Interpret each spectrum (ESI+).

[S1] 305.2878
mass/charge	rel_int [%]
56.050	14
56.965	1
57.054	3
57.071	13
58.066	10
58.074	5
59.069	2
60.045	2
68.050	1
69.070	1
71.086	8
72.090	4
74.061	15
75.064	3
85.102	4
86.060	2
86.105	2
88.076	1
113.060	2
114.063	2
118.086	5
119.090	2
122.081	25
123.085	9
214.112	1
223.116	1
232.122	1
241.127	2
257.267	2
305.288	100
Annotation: Ion formula probably C17H38NO3+. The selected precursor is its M+1 isotope peak. Estimated probability 0.83. Observed at 5.5 min.

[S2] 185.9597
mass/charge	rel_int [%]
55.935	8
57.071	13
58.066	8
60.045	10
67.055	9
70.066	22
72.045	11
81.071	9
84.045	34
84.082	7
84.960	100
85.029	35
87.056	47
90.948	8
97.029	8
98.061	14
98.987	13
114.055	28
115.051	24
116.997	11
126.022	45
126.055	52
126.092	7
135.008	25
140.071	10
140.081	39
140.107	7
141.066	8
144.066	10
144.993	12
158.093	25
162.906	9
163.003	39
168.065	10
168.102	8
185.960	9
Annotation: No formula scored well. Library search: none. Observed at 0.4 min.

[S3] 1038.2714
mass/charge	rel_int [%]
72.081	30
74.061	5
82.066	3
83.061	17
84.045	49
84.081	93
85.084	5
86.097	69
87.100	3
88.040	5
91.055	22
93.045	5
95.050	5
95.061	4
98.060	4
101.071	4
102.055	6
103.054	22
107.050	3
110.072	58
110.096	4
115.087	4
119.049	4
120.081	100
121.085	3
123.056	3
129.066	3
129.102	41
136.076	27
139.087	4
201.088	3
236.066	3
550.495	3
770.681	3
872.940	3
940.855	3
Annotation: Low-mass fragments fit 120.081 C8H10N+, 110.072 C5H8N3+, 103.054 C8H7+, 102.055 C4H8NO2+, 95.050 C6H7O+, 91.055 C7H7+, 86.097 C5H12N+, 84.081 C5H10N+, 84.045 C4H6NO+, 83.061 C4H7N2+, 72.081 C4H10N+. No formula scored well. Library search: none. Observed at 4.7 min.

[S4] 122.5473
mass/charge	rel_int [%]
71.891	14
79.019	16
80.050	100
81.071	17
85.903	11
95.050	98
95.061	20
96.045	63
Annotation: No formula scored well. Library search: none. Observed at 4.6 min.

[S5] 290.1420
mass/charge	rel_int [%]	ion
53.961	5
58.996	6	C2H3S+
67.055	9	C5H7+
69.071	5	C5H9+
79.055	4	C6H7+
81.070	9	C6H9+
83.086	5	C6H11+
84.960	5
86.006	5	C3H4NS+
93.071	8	C7H9+
95.086	5	C7H11+
97.011	9	C5H5S+
109.101	8	C8H13+
132.012	9	C4H6NO2S+
135.081	5	C9H11O+
151.057	6	C9H11S+
154.123	11	C9H16NO+
212.110	17	C11H18NOS+ (loss of C2H6O3)
244.137	8	C12H22NO2S+ (loss of CH2O2)
258.116	5	C12H20NO3S+ (loss of CH4O)
273.115	20
290.143	100	precursor
Annotation: C13H24NO4S+; most likely C13H23NO4S as [M+H]+. No structure assigned. Estimated probability 0.94. Observed at 4.0 min.
Candidates for C13H23NO4S [M+H]+, with the chance of each: 0.19 COC(=O)CCCCCCCC1NC(C(=O)O)CS1 (in silico); 0.81 other

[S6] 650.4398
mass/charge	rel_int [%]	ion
60.081	6	C3H10N+
71.074	4
86.097	35	C5H12N+
98.985	3
104.107	3
125.000	24	C2H6O4P+
184.073	100	C5H15NO4P+
650.437	5	precursor
Annotation: Likely the lipid PC 25:1;O (C33H65NO9P, [M]+). Estimated probability 0.70. Observed at 7.5 min.

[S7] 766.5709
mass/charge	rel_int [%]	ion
55.055	6	C4H7+
56.050	5	C3H6N+
57.034	16	C3H5O+
57.071	60	C4H9+
67.055	24	C5H7+
69.071	5	C5H9+
70.082	24
71.074	15
71.086	34	C5H11+
81.070	23	C6H9+
83.086	6	C6H11+
85.102	14	C6H13+
86.097	100	C5H12N+
95.086	21	C7H11+
105.070	3
109.101	4
125.000	13	C2H6O4P+
146.982	50
184.073	69	C5H15NO4P+
218.745	3
291.154	3
505.947	3
561.524	20	C37H69O3+
583.503	7
625.510	13
707.498	51
766.582	29	precursor
Annotation: Ion formula probably C44H81NO7P+. Class: Glycerophospholipids. Estimated probability 0.79. Observed at 8.2 min.

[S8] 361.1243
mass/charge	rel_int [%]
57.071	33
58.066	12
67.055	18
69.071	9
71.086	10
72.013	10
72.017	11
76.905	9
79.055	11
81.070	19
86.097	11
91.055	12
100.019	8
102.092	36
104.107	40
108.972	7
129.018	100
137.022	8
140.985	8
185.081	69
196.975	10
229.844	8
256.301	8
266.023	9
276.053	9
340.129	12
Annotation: Candidate ion formulas, none certain: C14H21N2O9+ (75% of fragment height). The first would be C14H20N2O9 as [M+H]+. If C14H21N2O9+: fragment formulas: 185.081 C9H13O4+, 129.018 C5H5O4+, 104.107 C5H14NO+, 102.092 C5H12NO+, 91.055 C7H7+, 86.097 C5H12N+, 81.070 C6H9+, 79.055 C6H7+, 71.086 C5H11+, 69.071 C5H9+, 67.055 C5H7+, 58.066 C3H8N+, 57.071 C4H9+. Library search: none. Observed at 7.2 min.

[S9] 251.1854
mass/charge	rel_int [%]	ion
59.050	100	C3H7O+
110.071	6
117.091	21	C6H13O2+
138.103	7
232.262	8
234.138	5
Annotation: Tentatively Tetrapropylene glycol, CC(O)COC(C)COC(C)COC(C)CO (C12H26O5, [M+H]+). Class: Organooxygen compounds. Estimated probability 0.63. Observed at 9.9 min.
Candidates for C12H26O5 [M+H]+, with the chance of each: 0.63 Tetrapropylene glycol, CC(O)COC(C)COC(C)COC(C)CO; 0.05 CC(O)COC(C)COCC(C)OCC(C)O; 0.32 other

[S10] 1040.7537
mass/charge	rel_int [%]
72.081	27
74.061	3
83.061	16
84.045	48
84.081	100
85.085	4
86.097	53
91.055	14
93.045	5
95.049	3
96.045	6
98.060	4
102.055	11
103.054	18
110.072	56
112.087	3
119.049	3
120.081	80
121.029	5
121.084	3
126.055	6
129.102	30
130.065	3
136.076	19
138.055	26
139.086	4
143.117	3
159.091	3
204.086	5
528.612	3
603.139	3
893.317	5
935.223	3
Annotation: Low-mass fragments fit 138.055 C7H8NO2+, 120.081 C8H10N+, 110.072 C5H8N3+, 103.054 C8H7+, 102.055 C4H8NO2+, 96.045 C5H6NO+, 93.045 C5H5N2+, 91.055 C7H7+, 86.097 C5H12N+, 84.081 C5H10N+, 84.045 C4H6NO+, 83.061 C4H7N2+, 72.081 C4H10N+. No formula scored well. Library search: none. Observed at 5.5 min.

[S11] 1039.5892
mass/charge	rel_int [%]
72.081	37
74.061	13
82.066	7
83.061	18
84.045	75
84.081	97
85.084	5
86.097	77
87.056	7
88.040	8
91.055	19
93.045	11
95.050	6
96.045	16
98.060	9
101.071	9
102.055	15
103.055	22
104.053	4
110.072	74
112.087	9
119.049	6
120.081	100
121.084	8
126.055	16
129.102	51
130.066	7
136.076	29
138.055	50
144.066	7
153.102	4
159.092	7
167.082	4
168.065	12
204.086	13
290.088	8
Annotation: Low-mass fragments fit 159.092 C10H11N2+, 144.066 C6H10NO3+, 130.066 C9H8N+, 120.081 C8H10N+, 112.087 C5H10N3+, 110.072 C5H8N3+, 103.055 C8H7+, 102.055 C4H8NO2+, 101.071 C4H9N2O+, 98.060 C5H8NO+, 96.045 C5H6NO+, 95.050 C6H7O+, 93.045 C5H5N2+, 91.055 C7H7+, 88.040 C3H6NO2+, 87.056 C3H7N2O+, 86.097 C5H12N+, 84.081 C5H10N+, 84.045 C4H6NO+, 83.061 C4H7N2+, 82.066 C5H8N+, 74.061 C3H8NO+, 72.081 C4H10N+. No formula scored well. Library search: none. Observed at 5.1 min.

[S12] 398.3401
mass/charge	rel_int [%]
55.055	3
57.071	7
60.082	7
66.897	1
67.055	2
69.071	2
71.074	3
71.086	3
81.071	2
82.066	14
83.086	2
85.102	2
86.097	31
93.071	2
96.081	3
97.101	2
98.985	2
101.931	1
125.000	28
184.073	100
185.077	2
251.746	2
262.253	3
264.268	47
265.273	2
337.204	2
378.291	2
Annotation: Low-mass fragments fit 86.097 C5H12N+, 82.066 C5H8N+, 60.082 C3H10N+, 57.071 C4H9+. No formula scored well. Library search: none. Observed at 8.7 min.

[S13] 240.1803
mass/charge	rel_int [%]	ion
55.055	8	C4H7+
56.963	6
57.071	8	C4H9+
68.921	6
69.071	25	C5H9+
73.029	24	C3H5O2+
89.060	44	C4H9O2+
97.101	7	C7H13+
102.092	6
111.045	7	C6H7O2+
117.952	5
119.061	9
127.051	6
133.086	31
184.057	6
195.123	100	C8H19O5+ (loss of C2H7N)
Annotation: Likely 3,6,9,12-Tetraoxatetradecan-1-ol, CCOCCOCCOCCOCCO (C10H22O5, [M+NH4]+). This scan alone may not settle the call. Estimated probability 0.72. Observed at 10.0 min.
Candidates for C10H22O5 [M+NH4]+, with the chance of each: 0.72 3,6,9,12-Tetraoxatetradecan-1-ol, CCOCCOCCOCCOCCO; 0.28 other

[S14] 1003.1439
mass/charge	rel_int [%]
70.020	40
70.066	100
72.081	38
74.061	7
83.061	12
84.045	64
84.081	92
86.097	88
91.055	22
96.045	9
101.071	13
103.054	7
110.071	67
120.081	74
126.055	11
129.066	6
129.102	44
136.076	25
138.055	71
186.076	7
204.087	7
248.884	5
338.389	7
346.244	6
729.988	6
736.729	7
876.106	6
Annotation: Low-mass fragments fit 129.066 C5H9N2O2+, 120.081 C8H10N+, 110.071 C5H8N3+, 103.054 C8H7+, 101.071 C4H9N2O+, 96.045 C5H6NO+, 91.055 C7H7+, 86.097 C5H12N+, 84.081 C5H10N+, 84.045 C4H6NO+, 83.061 C4H7N2+, 74.061 C3H8NO+, 72.081 C4H10N+, 70.066 C4H8N+. No formula scored well. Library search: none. Observed at 5.8 min.

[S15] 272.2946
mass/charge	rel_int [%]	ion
55.055	10	C4H7+
57.071	5	C4H9+
60.081	17
67.055	6	C5H7+
69.070	16	C5H9+
69.890	8
71.086	2	C5H11+
76.040	7
81.070	8	C6H9+
83.086	10	C6H11+
95.086	7	C7H11+
97.102	5	C7H13+
98.094	1
107.087	1
109.102	1	C8H13+
111.117	2	C8H15+
137.133	2	C10H17+
143.886	1
155.143	1
169.159	1
197.153	2
254.176	2
254.245	1
272.295	100	precursor
Annotation: Ion formula probably C17H38NO+. The call may need more than this one scan. Estimated probability 0.72. Observed at 5.1 min.

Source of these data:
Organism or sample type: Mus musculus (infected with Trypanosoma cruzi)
Mass spectrometer: Q Exactive
Study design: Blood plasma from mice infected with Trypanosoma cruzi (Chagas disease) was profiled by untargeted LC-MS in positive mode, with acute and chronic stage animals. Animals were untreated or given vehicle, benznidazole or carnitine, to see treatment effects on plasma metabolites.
Method: polar C18, positive mode, Q Exactive
Health: acute Chagas disease
Extract: methanol (100%)
Latitude and longitude as deposited: 35.19 N, 97.44 W
Treatment: vehicle
Material: blood plasma
Dataset: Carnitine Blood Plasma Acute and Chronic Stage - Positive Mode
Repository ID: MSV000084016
